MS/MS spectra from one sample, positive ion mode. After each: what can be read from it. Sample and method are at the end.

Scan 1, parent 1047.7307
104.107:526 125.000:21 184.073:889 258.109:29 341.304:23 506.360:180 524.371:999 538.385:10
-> Ion formula C52H109N2O14P2+; adduct and structure open. (p = 0.99). Elutes at 546 s.
Peaks:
  m/z 104.107 C5H14NO+
  m/z 184.073 C5H15NO4P+

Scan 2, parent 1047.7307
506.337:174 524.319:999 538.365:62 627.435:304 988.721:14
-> Ion formula C52H109N2O14P2+; adduct and structure open. This scan alone may not settle the call. Much of the strong signal is not assigned to this ion. Elutes at 546 s.

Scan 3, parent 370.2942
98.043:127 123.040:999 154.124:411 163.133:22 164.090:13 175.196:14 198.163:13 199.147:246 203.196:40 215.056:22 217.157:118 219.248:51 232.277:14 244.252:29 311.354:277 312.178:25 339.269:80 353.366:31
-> Best ion formula, uncertain: C21H40NO4+. This scan alone may not settle the call. Much of the strong signal is not assigned to this ion. Elutes at 548 s.

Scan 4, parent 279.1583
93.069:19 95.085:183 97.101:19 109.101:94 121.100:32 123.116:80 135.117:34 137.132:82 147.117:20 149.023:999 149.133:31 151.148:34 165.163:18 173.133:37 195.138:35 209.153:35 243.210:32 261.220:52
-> Ion C16H23O4+, likely [M+H]+ of C16H22O4; structure open. Likely class: Benzene and substituted derivatives. (p = 0.95). Elutes at 549 s.
Peaks:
  m/z 95.085 C7H11+ (loss of C9H12O4)
  m/z 109.101 C8H13+ (loss of C8H10O4)
  m/z 123.116 C9H15+ (loss of C7H8O4)
  m/z 137.132 C10H17+ (loss of C6H6O4)
  m/z 149.023 C8H5O3+ (loss of C8H18O)
Structure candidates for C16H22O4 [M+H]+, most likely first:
  Dibutyl phthalate, CCCCOC(=O)c1ccccc1C(=O)OCCCC, p=0.30
  Diisobutyl phthalate, CC(C)COC(=O)c1ccccc1C(=O)OCC(C)C, p=0.07
  MEHP, CCCCC(CC)COC(=O)c1ccccc1C(=O)O, p=0.05
  other, p=0.58

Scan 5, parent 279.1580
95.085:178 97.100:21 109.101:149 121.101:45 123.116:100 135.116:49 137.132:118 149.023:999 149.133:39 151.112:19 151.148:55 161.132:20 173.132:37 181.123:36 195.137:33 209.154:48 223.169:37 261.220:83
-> Ion C16H23O4+, likely [M+H]+ of C16H22O4; structure open. (p = 0.94). Elutes at 558 s.
Peaks:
  m/z 95.085 C7H11+ (loss of C9H12O4)
  m/z 109.101 C8H13+ (loss of C8H10O4)
  m/z 121.101 C9H13+ (loss of C7H10O4)
  m/z 123.116 C9H15+ (loss of C7H8O4)
  m/z 135.116 C10H15+ (loss of C6H8O4)
  m/z 137.132 C10H17+ (loss of C6H6O4)
  m/z 149.023 C8H5O3+ (loss of C8H18O)
  m/z 151.148 C11H19+ (loss of C5H4O4)
  m/z 209.154 C13H21O2+ (loss of C3H2O2)
Structure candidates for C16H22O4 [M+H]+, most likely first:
  Dibutyl phthalate, CCCCOC(=O)c1ccccc1C(=O)OCCCC, p=0.30
  Diisobutyl phthalate, CC(C)COC(=O)c1ccccc1C(=O)OCC(C)C, p=0.07
  MEHP, CCCCC(CC)COC(=O)c1ccccc1C(=O)O, p=0.05
  other, p=0.58

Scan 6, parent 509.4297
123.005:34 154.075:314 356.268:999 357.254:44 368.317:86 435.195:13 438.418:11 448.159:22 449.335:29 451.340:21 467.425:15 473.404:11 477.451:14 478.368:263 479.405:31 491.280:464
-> Best ion formula, uncertain: C30H57N2O4+. This scan alone may not settle the call. Elutes at 562 s.

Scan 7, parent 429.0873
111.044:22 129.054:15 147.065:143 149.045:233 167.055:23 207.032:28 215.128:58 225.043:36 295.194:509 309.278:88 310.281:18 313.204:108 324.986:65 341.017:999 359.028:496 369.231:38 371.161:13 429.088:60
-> Reads as siloxane background ion. (p = 0.95). Elutes at 562 s.

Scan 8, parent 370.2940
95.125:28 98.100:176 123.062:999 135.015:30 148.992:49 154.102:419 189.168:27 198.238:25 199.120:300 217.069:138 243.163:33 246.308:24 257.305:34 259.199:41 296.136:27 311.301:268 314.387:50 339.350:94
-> Best ion formula, uncertain: C21H40NO4+. This scan alone may not settle the call. Much of the strong signal is not assigned to this ion. Elutes at 565 s.

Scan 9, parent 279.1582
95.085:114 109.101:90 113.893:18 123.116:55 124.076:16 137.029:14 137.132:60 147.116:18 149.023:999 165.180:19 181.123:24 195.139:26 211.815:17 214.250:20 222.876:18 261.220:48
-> [M+H]+ of C16H22O4; a weak lead is Dibutyl phthalate, CCCCOC(=O)c1ccccc1C(=O)OCCCC or something close to it. (p = 0.51). Elutes at 565 s.
Peaks:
  m/z 95.085 C7H11+ (loss of C9H12O4)
  m/z 109.101 C8H13+ (loss of C8H10O4)
  m/z 123.116 C9H15+ (loss of C7H8O4)
  m/z 137.132 C10H17+ (loss of C6H6O4)
  m/z 149.023 C8H5O3+ (loss of C8H18O)
Structure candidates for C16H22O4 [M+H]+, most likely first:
  Dibutyl phthalate, CCCCOC(=O)c1ccccc1C(=O)OCCCC, p=0.51
  Diisobutyl phthalate, CC(C)COC(=O)c1ccccc1C(=O)OCC(C)C, p=0.07
  MEHP, CCCCC(CC)COC(=O)c1ccccc1C(=O)O, p=0.05
  other, p=0.37

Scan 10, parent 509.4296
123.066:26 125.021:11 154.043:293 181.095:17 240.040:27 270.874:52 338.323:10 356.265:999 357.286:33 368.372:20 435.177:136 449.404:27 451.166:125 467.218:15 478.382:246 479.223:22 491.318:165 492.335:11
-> Best ion formula, uncertain: C30H57N2O4+. This scan alone may not settle the call. (p = 0.80). Elutes at 571 s.
Structure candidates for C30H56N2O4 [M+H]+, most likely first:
  Bis(1,2,2,6,6-pentamethyl-4-piperidyl) sebacate, CN1C(C)(C)CC(OC(=O)CCCCCCCCC(=O)OC2CC(C)(C)N(C)C(C)(C)C2)CC1(C)C, p=0.37
  bis(1,2,2,5,5-pentamethylpiperidin-4-yl) decanedioate, CN1CC(C)(C)C(OC(=O)CCCCCCCCC(=O)OC2CC(C)(C)N(C)CC2(C)C)CC1(C)C, p=0.05
  CN1C(OC(=O)C(CCCCCCCC(=O)O)C2CCC(C)(C)C(C)(C)N2C)CCC(C)(C)C1(C)C, p=0.04
  CN1CCC(OC(=O)C(CCCCCCCC(=O)O)C2CCN(C)C(C)(C)C2(C)C)C(C)(C)C1(C)C, p=0.04
  other, p=0.50

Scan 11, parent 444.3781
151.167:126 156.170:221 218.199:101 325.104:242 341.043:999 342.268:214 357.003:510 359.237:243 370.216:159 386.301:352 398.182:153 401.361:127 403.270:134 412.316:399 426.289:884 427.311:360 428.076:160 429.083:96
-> Best ion formula, uncertain: C24H50N3O4+. This scan alone may not settle the call. Much of the strong signal is not assigned to this ion. Elutes at 575 s.

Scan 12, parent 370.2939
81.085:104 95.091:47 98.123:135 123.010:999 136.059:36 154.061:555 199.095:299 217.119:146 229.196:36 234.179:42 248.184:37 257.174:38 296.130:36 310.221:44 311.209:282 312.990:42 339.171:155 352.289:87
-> Best ion formula, uncertain: C21H40NO4+. Elutes at 576 s.

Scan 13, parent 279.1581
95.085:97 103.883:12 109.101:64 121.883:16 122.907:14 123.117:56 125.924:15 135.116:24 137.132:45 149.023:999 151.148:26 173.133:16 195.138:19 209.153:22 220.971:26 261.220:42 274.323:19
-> [M+H]+ of C16H22O4; a weak lead is Dibutyl phthalate, CCCCOC(=O)c1ccccc1C(=O)OCCCC or something close to it. (p = 0.51). Elutes at 576 s.
Peaks:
  m/z 95.085 C7H11+ (loss of C9H12O4)
  m/z 109.101 C8H13+ (loss of C8H10O4)
  m/z 123.117 C9H15+ (loss of C7H8O4)
  m/z 137.132 C10H17+ (loss of C6H6O4)
  m/z 149.023 C8H5O3+ (loss of C8H18O)
Structure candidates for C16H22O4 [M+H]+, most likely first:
  Dibutyl phthalate, CCCCOC(=O)c1ccccc1C(=O)OCCCC, p=0.51
  Diisobutyl phthalate, CC(C)COC(=O)c1ccccc1C(=O)OCC(C)C, p=0.07
  MEHP, CCCCC(CC)COC(=O)c1ccccc1C(=O)O, p=0.05
  other, p=0.37

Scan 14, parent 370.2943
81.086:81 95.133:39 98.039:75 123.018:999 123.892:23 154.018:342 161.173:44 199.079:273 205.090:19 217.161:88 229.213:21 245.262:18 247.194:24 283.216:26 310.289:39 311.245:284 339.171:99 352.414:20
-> Best ion formula, uncertain: C21H40NO4+. This scan alone may not settle the call. Much of the strong signal is not assigned to this ion. Elutes at 585 s.

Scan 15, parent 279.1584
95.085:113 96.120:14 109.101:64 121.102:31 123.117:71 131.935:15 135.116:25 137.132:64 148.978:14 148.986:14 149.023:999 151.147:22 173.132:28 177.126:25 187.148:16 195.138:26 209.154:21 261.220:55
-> [M+H]+ of C16H22O4; a weak lead is Dibutyl phthalate, CCCCOC(=O)c1ccccc1C(=O)OCCCC or something close to it. (p = 0.50). Elutes at 585 s.
Peaks:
  m/z 95.085 C7H11+ (loss of C9H12O4)
  m/z 109.101 C8H13+ (loss of C8H10O4)
  m/z 123.117 C9H15+ (loss of C7H8O4)
  m/z 137.132 C10H17+ (loss of C6H6O4)
  m/z 149.023 C8H5O3+ (loss of C8H18O)
Structure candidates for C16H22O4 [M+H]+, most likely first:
  Dibutyl phthalate, CCCCOC(=O)c1ccccc1C(=O)OCCCC, p=0.50
  Diisobutyl phthalate, CC(C)COC(=O)c1ccccc1C(=O)OCC(C)C, p=0.07
  MEHP, CCCCC(CC)COC(=O)c1ccccc1C(=O)O, p=0.05
  other, p=0.38

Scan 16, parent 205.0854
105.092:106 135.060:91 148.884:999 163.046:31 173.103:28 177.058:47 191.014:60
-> Best ion formula, uncertain: C12H13O3+. This scan alone may not settle the call. Much of the strong signal is not assigned to this ion. Elutes at 594 s.

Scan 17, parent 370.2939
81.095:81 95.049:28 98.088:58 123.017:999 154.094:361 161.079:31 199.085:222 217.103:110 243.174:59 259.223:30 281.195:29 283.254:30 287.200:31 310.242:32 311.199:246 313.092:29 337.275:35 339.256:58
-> Best ion formula, uncertain: C21H40NO4+. Much of the strong signal is not assigned to this ion. Elutes at 595 s.

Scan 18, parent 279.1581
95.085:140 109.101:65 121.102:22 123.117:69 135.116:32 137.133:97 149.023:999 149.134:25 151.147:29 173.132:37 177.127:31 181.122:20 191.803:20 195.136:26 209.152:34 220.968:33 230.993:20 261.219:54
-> Ion C16H23O4+, likely [M+H]+ of C16H22O4; structure open. (p = 0.99). Elutes at 597 s.
Peaks:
  m/z 95.085 C7H11+ (loss of C9H12O4)
  m/z 109.101 C8H13+ (loss of C8H10O4)
  m/z 123.117 C9H15+ (loss of C7H8O4)
  m/z 137.133 C10H17+ (loss of C6H6O4)
  m/z 149.023 C8H5O3+ (loss of C8H18O)
Structure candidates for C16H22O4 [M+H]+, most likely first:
  Dibutyl phthalate, CCCCOC(=O)c1ccccc1C(=O)OCCCC, p=0.30
  Diisobutyl phthalate, CC(C)COC(=O)c1ccccc1C(=O)OCC(C)C, p=0.10
  MEHP, CCCCC(CC)COC(=O)c1ccccc1C(=O)O, p=0.04
  other, p=0.56

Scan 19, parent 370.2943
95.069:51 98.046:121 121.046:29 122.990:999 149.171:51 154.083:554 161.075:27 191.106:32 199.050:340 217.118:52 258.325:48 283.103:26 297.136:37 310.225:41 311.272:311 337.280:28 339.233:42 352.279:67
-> Best ion formula, uncertain: C21H40NO4+. This scan alone may not settle the call. Much of the strong signal is not assigned to this ion. Elutes at 604 s.

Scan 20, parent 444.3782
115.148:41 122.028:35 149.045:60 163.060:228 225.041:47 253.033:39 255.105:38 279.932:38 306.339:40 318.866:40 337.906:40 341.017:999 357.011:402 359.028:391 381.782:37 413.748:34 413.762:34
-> Reads as siloxane background ion. (p = 0.95). Elutes at 607 s.

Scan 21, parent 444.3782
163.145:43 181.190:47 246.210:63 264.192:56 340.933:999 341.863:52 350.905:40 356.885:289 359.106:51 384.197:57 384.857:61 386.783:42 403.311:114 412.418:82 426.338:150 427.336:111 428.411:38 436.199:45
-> Reads as siloxane background ion. This scan alone may not settle the call. (p = 0.93). Elutes at 608 s.

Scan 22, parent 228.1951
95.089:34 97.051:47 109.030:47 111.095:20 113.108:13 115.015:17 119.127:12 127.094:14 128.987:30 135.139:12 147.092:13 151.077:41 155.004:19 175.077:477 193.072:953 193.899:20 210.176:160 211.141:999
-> Best ion formula, uncertain: C13H26NO2+. Much of the strong signal is not assigned to this ion. Elutes at 610 s.

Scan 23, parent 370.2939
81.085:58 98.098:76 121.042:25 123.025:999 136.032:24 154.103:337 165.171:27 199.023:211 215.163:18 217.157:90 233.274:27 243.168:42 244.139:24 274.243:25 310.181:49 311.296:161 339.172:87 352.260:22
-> Ion formula C21H40NO4+; adduct and structure open. This scan alone may not settle the call. Much of the strong signal is not assigned to this ion. Elutes at 613 s.

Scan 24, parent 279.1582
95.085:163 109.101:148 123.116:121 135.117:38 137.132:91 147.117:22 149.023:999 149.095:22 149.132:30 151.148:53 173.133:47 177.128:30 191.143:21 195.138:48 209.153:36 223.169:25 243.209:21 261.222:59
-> Ion C16H23O4+, likely [M+H]+ of C16H22O4; structure open. (p = 0.94). Elutes at 613 s.
Peaks:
  m/z 95.085 C7H11+ (loss of C9H12O4)
  m/z 109.101 C8H13+ (loss of C8H10O4)
  m/z 123.116 C9H15+ (loss of C7H8O4)
  m/z 137.132 C10H17+ (loss of C6H6O4)
  m/z 149.023 C8H5O3+ (loss of C8H18O)
  m/z 151.148 C11H19+ (loss of C5H4O4)
  m/z 173.133 C13H17+ (loss of C3H6O4)
  m/z 195.138 C12H19O2+ (loss of C4H4O2)
Structure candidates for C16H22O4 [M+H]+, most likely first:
  Dibutyl phthalate, CCCCOC(=O)c1ccccc1C(=O)OCCCC, p=0.30
  Diisobutyl phthalate, CC(C)COC(=O)c1ccccc1C(=O)OCC(C)C, p=0.07
  MEHP, CCCCC(CC)COC(=O)c1ccccc1C(=O)O, p=0.05
  other, p=0.58

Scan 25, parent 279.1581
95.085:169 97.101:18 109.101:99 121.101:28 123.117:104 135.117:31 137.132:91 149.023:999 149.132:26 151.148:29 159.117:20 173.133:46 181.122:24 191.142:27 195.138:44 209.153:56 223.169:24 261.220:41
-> Ion C16H23O4+, likely [M+H]+ of C16H22O4; structure open. Likely class: Benzene and substituted derivatives. (p = 0.95). Elutes at 623 s.
Peaks:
  m/z 95.085 C7H11+ (loss of C9H12O4)
  m/z 109.101 C8H13+ (loss of C8H10O4)
  m/z 123.117 C9H15+ (loss of C7H8O4)
  m/z 137.132 C10H17+ (loss of C6H6O4)
  m/z 149.023 C8H5O3+ (loss of C8H18O)
  m/z 173.133 C13H17+ (loss of C3H6O4)
  m/z 195.138 C12H19O2+ (loss of C4H4O2)
  m/z 209.153 C13H21O2+ (loss of C3H2O2)
Structure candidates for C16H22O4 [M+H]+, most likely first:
  Dibutyl phthalate, CCCCOC(=O)c1ccccc1C(=O)OCCCC, p=0.30
  Diisobutyl phthalate, CC(C)COC(=O)c1ccccc1C(=O)OCC(C)C, p=0.07
  MEHP, CCCCC(CC)COC(=O)c1ccccc1C(=O)O, p=0.05
  other, p=0.58

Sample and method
Source: Homo sapiens
Instrument: LTQ Velos ETD
Method: LC-MS/MS lipidomics, positive mode
Clinical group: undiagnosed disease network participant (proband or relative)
Material: blood plasma
Data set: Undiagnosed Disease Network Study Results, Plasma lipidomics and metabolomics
